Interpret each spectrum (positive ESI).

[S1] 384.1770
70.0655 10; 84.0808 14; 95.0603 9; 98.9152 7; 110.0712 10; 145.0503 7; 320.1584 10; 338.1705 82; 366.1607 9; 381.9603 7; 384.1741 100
Ranked ion formulas (unconfirmed): C17H26N3O7+, score 0.32. Fragments with one fitting formula: 110.0712 C5H8N3+, 95.0603 C5H7N2+, 84.0808 C5H10N+, 70.0655 C4H8N+. Commonly read as 84.0808 (lysine or pipecolate immonium), though other structures fit. Eluted at 0.9 min.

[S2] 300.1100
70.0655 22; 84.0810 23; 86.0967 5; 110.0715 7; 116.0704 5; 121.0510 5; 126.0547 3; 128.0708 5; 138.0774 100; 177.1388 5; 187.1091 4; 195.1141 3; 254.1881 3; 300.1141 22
Fragments with one fitting formula: 138.0774 C5H8N5+, 128.0708 C6H10NO2+, 121.0510 C5H5N4+, 116.0704 C5H10NO2+, 110.0715 C5H8N3+, 84.0810 C5H10N+, 70.0655 C4H8N+. Commonly read as 84.0810 (lysine or pipecolate immonium), 70.0655 (proline immonium), though other structures fit. Eluted at 0.7 min.

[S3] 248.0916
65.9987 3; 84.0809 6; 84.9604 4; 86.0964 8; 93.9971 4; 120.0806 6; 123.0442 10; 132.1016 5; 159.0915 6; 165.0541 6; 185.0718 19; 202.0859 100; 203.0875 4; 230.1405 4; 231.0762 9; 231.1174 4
C13H14NO4+; most likely C13H13NO4 as [M+H]+. No structure assigned. Estimated probability 0.79. Eluted at 1.1 min.
Annotated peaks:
  84.0809 C5H10N+
  120.0806 C8H10N+
  123.0442 C7H7O2+
  165.0541 C9H9O3+ loss of C4H5NO
  202.0859 C12H12NO2+ loss of CH2O2
Candidates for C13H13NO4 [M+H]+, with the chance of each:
  2-(but-2-ynoylamino)-3-(4-hydroxyphenyl)propanoic acid, CC#CC(=O)NC(Cc1ccc(O)cc1)C(=O)O 0.48
  other 0.52

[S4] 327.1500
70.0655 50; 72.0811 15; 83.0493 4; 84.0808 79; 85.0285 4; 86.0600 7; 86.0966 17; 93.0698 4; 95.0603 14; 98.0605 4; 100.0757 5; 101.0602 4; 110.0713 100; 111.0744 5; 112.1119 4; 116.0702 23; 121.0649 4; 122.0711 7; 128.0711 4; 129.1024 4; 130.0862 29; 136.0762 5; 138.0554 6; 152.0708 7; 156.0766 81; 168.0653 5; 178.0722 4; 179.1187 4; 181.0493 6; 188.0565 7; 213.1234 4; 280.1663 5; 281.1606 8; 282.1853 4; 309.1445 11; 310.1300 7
Fragments with one fitting formula: 168.0653 C8H10NO3+, 156.0766 C6H10N3O2+, 152.0708 C8H10NO2+, 138.0554 C7H8NO2+, 136.0762 C8H10NO+, 130.0862 C6H12NO2+, 122.0711 C6H8N3+, 116.0702 C5H10NO2+, 110.0713 C5H8N3+, 100.0757 C5H10NO+, 95.0603 C5H7N2+, 86.0966 C5H12N+, 86.0600 C4H8NO+, 84.0808 C5H10N+, 72.0811 C4H10N+, 70.0655 C4H8N+. Commonly read as 110.0713 (histidine immonium), 86.0966 (leucine or isoleucine immonium), 84.0808 (lysine or pipecolate immonium), though other structures fit. Eluted at 0.5 min.

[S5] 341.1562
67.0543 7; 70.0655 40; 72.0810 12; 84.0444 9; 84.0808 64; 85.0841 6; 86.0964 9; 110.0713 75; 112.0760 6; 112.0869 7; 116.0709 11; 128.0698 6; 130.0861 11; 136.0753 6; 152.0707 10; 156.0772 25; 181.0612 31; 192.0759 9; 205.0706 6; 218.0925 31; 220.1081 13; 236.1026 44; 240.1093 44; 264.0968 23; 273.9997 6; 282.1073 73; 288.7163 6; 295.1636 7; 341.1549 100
Ranked ion formulas (unconfirmed): C13H21N6O5+, score 0.18. Fragments with one fitting formula: 130.0861 C6H12NO2+, 116.0709 C5H10NO2+, 112.0869 C5H10N3+, 112.0760 C6H10NO+, 110.0713 C5H8N3+, 86.0964 C5H12N+, 84.0808 C5H10N+, 84.0444 C4H6NO+, 72.0810 C4H10N+, 70.0655 C4H8N+, 67.0543 C5H7+. Commonly read as 110.0713 (histidine immonium), 84.0808 (lysine or pipecolate immonium), 70.0655 (proline immonium), though other structures fit. Eluted at 0.6 min.

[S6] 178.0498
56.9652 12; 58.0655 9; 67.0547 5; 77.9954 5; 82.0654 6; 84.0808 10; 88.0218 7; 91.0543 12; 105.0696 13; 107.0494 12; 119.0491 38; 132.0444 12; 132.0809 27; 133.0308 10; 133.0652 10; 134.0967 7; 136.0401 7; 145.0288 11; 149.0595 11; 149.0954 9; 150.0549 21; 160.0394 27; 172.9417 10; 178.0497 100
Ion formula C9H8NO3+; adduct and structure open. Eluted at 0.7 min.

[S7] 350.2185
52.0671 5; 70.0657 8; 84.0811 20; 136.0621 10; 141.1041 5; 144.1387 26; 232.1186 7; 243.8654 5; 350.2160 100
Fragments with one fitting formula: 144.1387 C8H18NO+, 84.0811 C5H10N+, 70.0657 C4H8N+. Commonly read as 84.0811 (lysine or pipecolate immonium), 70.0657 (proline immonium), though other structures fit. Eluted at 0.7 min.

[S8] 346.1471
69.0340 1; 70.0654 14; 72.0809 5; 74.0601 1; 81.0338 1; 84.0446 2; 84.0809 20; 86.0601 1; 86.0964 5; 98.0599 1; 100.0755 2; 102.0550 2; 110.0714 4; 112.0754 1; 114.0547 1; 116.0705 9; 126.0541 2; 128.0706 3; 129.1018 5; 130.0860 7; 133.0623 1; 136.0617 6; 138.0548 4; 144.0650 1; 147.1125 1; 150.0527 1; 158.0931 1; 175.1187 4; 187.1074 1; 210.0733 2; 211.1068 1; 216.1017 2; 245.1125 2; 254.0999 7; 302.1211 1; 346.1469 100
Fragments with one fitting formula: 147.1125 C6H15N2O2+, 144.0650 C6H10NO3+, 138.0548 C7H8NO2+, 136.0617 C5H6N5+, 128.0706 C6H10NO2+, 116.0705 C5H10NO2+, 114.0547 C5H8NO2+, 112.0754 C6H10NO+, 110.0714 C5H8N3+, 102.0550 C4H8NO2+, 100.0755 C5H10NO+, 98.0599 C5H8NO+, 86.0964 C5H12N+, 86.0601 C4H8NO+, 84.0809 C5H10N+, 84.0446 C4H6NO+, 81.0338 C5H5O+, 74.0601 C3H8NO+, 72.0809 C4H10N+, 70.0654 C4H8N+, 69.0340 C4H5O+. Commonly read as 136.0617 (protonated adenine), 110.0714 (histidine immonium), 86.0964 (leucine or isoleucine immonium), though other structures fit. Eluted at 0.4 min.

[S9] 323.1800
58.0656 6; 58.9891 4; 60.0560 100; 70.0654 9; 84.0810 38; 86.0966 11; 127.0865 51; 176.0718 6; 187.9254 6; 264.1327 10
Fragments with one fitting formula: 127.0865 C6H11N2O+, 86.0966 C5H12N+, 84.0810 C5H10N+, 70.0654 C4H8N+, 58.0656 C3H8N+. Commonly read as 84.0810 (lysine or pipecolate immonium), though other structures fit. Eluted at 0.9 min.

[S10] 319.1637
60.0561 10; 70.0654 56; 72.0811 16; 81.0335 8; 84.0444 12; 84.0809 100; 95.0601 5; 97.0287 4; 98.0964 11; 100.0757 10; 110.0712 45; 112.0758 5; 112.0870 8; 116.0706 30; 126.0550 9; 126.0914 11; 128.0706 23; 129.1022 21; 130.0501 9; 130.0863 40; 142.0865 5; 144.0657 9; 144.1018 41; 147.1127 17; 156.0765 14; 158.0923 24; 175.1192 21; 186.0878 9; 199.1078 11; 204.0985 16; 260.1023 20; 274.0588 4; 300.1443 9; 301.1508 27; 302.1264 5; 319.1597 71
Fragments with one fitting formula: 158.0923 C6H12N3O2+, 156.0765 C6H10N3O2+, 147.1127 C6H15N2O2+, 144.1018 C7H14NO2+, 144.0657 C6H10NO3+, 130.0863 C6H12NO2+, 130.0501 C5H8NO3+, 129.1022 C6H13N2O+, 128.0706 C6H10NO2+, 126.0914 C7H12NO+, 126.0550 C6H8NO2+, 116.0706 C5H10NO2+, 112.0870 C5H10N3+, 112.0758 C6H10NO+, 110.0712 C5H8N3+, 100.0757 C5H10NO+, 98.0964 C6H12N+, 84.0809 C5H10N+, 84.0444 C4H6NO+, 81.0335 C5H5O+, 72.0811 C4H10N+, 70.0654 C4H8N+. Commonly read as 110.0712 (histidine immonium), 84.0809 (lysine or pipecolate immonium), 70.0654 (proline immonium), though other structures fit. Eluted at 0.3 min.

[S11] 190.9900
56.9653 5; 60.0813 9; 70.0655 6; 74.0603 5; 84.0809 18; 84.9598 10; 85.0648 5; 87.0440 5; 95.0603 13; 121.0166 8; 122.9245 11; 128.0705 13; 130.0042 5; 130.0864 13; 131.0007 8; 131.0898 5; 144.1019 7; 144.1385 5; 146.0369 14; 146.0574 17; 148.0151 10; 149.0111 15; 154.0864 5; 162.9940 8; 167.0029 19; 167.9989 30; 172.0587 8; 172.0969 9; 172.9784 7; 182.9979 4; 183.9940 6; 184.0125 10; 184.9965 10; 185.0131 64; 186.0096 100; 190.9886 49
Not annotated. Eluted at 0.2 min.

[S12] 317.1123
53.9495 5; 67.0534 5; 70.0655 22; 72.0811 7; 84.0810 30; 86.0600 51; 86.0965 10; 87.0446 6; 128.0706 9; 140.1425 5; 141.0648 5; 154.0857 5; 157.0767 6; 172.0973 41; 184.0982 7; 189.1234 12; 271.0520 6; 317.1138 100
Ranked ion formulas (unconfirmed): C16H17N2O5+, score 0.52. Top candidate: [M+H]+ of C16H16N2O5. If C16H17N2O5+: fragments: 157.0767 C10H9N2+, 154.0857 C8H12NO2+, 128.0706 C6H10NO2+, 87.0446 C4H7O2+, 86.0600 C4H8NO+, 84.0810 C5H10N+, 72.0811 C4H10N+, 70.0655 C4H8N+, 67.0534 C5H7+. Eluted at 0.7 min.

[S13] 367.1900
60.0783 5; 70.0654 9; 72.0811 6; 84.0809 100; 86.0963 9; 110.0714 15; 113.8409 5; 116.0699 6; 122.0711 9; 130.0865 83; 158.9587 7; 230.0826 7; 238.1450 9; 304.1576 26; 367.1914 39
Fragments with one fitting formula: 130.0865 C6H12NO2+, 122.0711 C6H8N3+, 116.0699 C5H10NO2+, 110.0714 C5H8N3+, 86.0963 C5H12N+, 84.0809 C5H10N+, 72.0811 C4H10N+, 70.0654 C4H8N+. Commonly read as 84.0809 (lysine or pipecolate immonium), though other structures fit. Eluted at 1.0 min.

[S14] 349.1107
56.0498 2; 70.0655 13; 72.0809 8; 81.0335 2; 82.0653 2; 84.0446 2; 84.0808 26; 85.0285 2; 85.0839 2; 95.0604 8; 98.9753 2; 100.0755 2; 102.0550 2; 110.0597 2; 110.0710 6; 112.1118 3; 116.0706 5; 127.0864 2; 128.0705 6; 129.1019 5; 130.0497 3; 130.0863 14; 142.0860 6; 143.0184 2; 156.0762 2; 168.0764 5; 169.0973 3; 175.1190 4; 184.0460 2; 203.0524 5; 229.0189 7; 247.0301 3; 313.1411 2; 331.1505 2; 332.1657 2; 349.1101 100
Neutral losses: C6H10O4 to 203.0524. Fragments with one fitting formula: 169.0973 C8H13N2O2+, 168.0764 C7H10N3O2+, 156.0762 C6H10N3O2+, 142.0860 C7H12NO2+, 130.0863 C6H12NO2+, 130.0497 C5H8NO3+, 128.0705 C6H10NO2+, 127.0864 C6H11N2O+, 116.0706 C5H10NO2+, 112.1118 C7H14N+, 110.0710 C5H8N3+, 102.0550 C4H8NO2+, 100.0755 C5H10NO+, 95.0604 C5H7N2+, 85.0285 C4H5O2+, 84.0808 C5H10N+, 84.0446 C4H6NO+, 82.0653 C5H8N+, 81.0335 C5H5O+, 72.0809 C4H10N+, 70.0655 C4H8N+, 56.0498 C3H6N+. Commonly read as 110.0710 (histidine immonium), 84.0808 (lysine or pipecolate immonium), 70.0655 (proline immonium), though other structures fit. Eluted at 0.3 min.

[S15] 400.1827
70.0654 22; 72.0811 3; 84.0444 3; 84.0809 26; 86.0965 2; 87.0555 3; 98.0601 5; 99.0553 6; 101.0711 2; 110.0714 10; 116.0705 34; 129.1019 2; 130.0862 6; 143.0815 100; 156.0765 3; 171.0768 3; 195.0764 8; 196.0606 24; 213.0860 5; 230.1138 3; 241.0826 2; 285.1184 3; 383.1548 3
Ranked ion formulas (unconfirmed): C16H26N5O7+, score 0.59. Top candidate: [M+H]+ of C16H25N5O7. If C16H26N5O7+: peaks explained: 196.0606 C9H10NO4+, 195.0764 C9H11N2O3+, 143.0815 C6H11N2O2+, 130.0862 C6H12NO2+, 116.0705 C5H10NO2+, 110.0714 C5H8N3+, 99.0553 C4H7N2O+, 98.0601 C5H8NO+, 84.0809 C5H10N+, 70.0654 C4H8N+. Eluted at 0.5 min.

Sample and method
Organism: Mus musculus
MS platform: Q Exactive
Material: stool
Strain: C57BL/6N
Latitude and longitude as deposited: 42.06 N, 87.67 W
Sleep: ad libitum
Extract: methanol-water (1:1)
Treatment: BBS (control)
Method: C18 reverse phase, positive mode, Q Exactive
Time: pre sleep deprivation
Project: ONR Primary - Stool
Keywords: sleep, GNPS, ONR, Stool, Metabolomics
